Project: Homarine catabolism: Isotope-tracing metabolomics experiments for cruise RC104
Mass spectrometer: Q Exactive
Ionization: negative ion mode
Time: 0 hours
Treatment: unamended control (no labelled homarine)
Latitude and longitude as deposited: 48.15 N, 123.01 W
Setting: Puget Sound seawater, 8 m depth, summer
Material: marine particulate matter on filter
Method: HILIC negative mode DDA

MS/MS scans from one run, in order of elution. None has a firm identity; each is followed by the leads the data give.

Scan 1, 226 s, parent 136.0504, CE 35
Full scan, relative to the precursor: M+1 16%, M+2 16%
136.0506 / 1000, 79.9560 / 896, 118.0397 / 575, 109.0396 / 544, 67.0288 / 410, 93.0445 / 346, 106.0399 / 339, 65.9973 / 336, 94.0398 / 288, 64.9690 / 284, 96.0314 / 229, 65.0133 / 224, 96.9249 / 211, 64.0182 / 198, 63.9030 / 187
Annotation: Precursor loses H2O to 118.0397, HCN to 109.0396, CH2O to 106.0399, HNCO to 93.0445. No confident formula. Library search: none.

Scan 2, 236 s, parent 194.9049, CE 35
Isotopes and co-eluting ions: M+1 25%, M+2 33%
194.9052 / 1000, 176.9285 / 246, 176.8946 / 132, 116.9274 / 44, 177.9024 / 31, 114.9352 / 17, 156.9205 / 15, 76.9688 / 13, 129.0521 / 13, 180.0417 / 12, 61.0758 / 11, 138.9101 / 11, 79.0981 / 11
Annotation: Reads as inorganic or metal-containing ion. (p = 0.80)

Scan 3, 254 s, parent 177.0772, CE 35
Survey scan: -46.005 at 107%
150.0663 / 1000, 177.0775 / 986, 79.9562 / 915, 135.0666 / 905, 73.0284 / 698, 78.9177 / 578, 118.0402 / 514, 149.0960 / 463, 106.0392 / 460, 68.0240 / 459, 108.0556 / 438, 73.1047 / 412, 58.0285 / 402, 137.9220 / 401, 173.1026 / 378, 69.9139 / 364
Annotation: Ion formula probably C8H9N4O-. Another ion of the same compound would help confirm this.

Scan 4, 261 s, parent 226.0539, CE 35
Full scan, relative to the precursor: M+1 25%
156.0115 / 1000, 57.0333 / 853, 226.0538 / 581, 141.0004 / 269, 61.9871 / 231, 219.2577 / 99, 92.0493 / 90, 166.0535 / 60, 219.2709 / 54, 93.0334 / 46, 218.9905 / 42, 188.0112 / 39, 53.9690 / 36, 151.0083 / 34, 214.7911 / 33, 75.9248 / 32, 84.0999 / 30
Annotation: Ion formula probably C10H12NO3S-. The call may need more than this one scan.

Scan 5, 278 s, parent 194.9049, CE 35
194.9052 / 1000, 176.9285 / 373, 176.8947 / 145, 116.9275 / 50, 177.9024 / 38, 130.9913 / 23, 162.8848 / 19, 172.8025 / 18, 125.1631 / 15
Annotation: Reads as inorganic or metal-containing ion. (p = 0.80)

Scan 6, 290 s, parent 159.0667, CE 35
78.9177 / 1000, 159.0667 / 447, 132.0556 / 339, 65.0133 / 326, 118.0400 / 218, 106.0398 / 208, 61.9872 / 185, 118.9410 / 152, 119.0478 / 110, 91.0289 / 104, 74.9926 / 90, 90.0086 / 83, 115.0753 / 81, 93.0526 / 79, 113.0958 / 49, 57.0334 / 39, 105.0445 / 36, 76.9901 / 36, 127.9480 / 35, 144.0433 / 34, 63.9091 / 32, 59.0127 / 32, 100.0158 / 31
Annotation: Ion formula probably C8H7N4-. A better scan would help confirm this.

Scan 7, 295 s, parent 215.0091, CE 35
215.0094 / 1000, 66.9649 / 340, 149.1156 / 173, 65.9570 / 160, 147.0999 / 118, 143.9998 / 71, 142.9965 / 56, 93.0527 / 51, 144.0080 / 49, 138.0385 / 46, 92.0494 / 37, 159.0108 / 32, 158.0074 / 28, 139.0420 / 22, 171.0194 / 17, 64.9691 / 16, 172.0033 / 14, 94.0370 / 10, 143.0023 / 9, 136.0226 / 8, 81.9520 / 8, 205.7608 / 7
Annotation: Ion formula probably C10H3N2O4-. The call may need more than this one scan. The spectrum may be mixed.

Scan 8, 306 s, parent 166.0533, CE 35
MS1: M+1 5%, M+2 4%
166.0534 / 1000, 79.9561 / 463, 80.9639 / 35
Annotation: Reads as inorganic or metal-containing ion. A better scan would help confirm this. (p = 0.78)

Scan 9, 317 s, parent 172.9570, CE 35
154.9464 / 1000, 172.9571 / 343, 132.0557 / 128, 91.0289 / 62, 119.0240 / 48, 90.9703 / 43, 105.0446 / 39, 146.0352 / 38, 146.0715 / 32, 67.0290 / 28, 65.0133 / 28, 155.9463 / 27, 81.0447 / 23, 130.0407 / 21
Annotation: Precursor loses H2O to 154.9464. Formula candidates: C7H3Cl2O-, score 0.15. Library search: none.

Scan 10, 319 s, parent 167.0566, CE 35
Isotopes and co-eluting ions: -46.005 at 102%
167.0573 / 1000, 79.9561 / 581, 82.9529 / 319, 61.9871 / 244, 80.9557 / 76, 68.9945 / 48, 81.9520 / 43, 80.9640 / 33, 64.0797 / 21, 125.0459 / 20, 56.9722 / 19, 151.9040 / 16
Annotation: Reads as inorganic or metal-containing ion. (p = 0.80)

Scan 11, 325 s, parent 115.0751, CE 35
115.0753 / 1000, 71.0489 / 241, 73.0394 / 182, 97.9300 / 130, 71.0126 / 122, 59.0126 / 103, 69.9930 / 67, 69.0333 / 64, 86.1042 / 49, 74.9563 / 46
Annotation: Precursor loses C2H6O to 69.0333, C4H8 to 59.0126. No confident formula. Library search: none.

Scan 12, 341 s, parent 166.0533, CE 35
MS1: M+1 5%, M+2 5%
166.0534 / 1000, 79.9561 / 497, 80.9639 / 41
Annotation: Reads as inorganic or metal-containing ion. (p = 0.80)

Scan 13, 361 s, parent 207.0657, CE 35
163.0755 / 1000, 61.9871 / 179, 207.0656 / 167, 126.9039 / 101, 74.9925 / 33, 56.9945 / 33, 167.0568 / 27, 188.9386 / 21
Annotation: Ion formula probably C11H11O4-.

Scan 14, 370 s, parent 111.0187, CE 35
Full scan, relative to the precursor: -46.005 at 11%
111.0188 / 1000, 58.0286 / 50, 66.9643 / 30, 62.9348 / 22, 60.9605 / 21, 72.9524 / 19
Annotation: Reads as inorganic or metal-containing ion. (p = 0.65)

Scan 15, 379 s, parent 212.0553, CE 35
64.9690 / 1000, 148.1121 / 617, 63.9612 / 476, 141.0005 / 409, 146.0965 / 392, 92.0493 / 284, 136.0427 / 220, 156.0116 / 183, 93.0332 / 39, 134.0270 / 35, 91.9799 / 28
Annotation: Ion formula probably C9H10NO5-. The call may need more than this one scan. The spectrum may be mixed.

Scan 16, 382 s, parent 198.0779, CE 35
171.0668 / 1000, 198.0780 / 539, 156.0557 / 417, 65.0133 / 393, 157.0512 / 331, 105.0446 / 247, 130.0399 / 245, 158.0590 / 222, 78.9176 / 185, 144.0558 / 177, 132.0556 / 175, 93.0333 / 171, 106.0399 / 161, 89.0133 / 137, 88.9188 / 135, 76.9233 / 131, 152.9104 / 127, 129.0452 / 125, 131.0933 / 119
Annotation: The ion is C10H8N5-. A better scan would help confirm this.
